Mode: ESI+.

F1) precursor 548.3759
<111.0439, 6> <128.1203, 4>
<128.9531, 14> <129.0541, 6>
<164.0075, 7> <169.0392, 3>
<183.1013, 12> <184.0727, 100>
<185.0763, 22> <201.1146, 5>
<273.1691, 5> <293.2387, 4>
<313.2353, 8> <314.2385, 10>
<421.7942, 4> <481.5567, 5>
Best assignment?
Fragments with one fitting formula: 129.0541 C6H9O3+, 111.0439 C6H7O2+. Formula: undetermined. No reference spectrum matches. Eluted at 1022 s.

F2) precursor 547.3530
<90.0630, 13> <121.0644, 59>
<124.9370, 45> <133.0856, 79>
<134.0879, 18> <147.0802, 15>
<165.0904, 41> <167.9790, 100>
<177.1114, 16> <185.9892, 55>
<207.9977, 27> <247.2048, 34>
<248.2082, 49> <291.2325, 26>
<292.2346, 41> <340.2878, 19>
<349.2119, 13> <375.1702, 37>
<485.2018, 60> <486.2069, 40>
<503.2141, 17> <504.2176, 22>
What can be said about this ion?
Fragments with one fitting formula: 133.0856 C6H13O3+, 121.0644 C8H9O+. Formula: undetermined. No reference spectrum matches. Eluted at 961 s.

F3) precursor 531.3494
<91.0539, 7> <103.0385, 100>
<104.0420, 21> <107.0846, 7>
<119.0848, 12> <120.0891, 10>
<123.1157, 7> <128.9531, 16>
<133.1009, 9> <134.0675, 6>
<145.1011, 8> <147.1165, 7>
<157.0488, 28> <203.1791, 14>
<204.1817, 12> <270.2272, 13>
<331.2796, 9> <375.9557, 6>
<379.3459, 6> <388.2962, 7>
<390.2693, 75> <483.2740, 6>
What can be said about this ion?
Fragments with one fitting formula: 133.1009 C10H13+, 119.0848 C9H11+, 103.0385 C4H7O3+. Formula: undetermined. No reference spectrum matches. Eluted at 1040 s.

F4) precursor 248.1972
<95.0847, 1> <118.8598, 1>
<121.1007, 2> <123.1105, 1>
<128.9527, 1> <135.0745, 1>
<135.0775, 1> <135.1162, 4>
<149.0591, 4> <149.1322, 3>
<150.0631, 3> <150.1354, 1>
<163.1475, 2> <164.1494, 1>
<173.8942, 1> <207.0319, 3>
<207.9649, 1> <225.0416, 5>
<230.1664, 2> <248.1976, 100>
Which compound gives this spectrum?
The ion is C14H27NNaO+. Another ion of the same compound would help confirm this. Eluted at 945 s.

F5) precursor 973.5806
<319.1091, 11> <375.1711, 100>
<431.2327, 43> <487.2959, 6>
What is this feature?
Fragments: 487.2959 C29H44O4P+, 375.1711 C21H28O4P+, 319.1091 C17H20O4P+. Tentative composition C58H87O8P2+. Eluted at 964 s.
Candidates for C29H43O4P [2M+H]+, with the chance of each: 30% CC(C)(C)c1cc2c(c(C(C)(C)C)c1)OP(=O)(O)Oc1c(cc(C(C)(C)C)cc1C(C)(C)C)C2 | 70% none of these

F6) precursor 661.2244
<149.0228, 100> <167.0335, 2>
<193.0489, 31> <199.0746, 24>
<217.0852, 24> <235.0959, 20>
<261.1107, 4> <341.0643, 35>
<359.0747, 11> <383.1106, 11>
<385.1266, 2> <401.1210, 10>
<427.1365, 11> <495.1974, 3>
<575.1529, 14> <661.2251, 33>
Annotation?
Fragments: 341.0643 C18H13O7+, 193.0489 C10H9O4+, 149.0228 C8H5O3+. Tentative composition C36H37O12+. Eluted at 996 s.
Candidates for C36H36O12 [M+H]+, with the chance of each: 15% CC1(C)COC(=O)c2ccccc2C(=O)OCCOC(=O)c2ccccc2C(=O)OCC(C)(C)COC(=O)c2ccccc2C(=O)OC1 (in silico) | 85% none of these

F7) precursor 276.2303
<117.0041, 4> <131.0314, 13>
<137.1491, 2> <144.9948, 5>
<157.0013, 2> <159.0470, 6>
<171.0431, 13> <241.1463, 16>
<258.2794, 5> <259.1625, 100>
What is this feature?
The ion is C18H30NO+. This scan alone may not settle the call. Some main peaks are unassigned, so the spectrum may be mixed. Eluted at 1021 s.

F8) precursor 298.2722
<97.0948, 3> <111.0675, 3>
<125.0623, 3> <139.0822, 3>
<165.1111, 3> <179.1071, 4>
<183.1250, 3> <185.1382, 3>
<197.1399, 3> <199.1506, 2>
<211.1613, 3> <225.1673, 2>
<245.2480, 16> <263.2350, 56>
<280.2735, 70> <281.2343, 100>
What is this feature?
The ion is C18H36NO2+. This scan alone may not settle the call. Eluted at 982 s.

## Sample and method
Organism or sample type: Homo sapiens
Mass spectrometer: LTQ Orbitrap Velos
Treatment: mock infection
Material: Calu-3 2B4 cells
Time: 24 hours
Method: lipidomics, positive mode
Study: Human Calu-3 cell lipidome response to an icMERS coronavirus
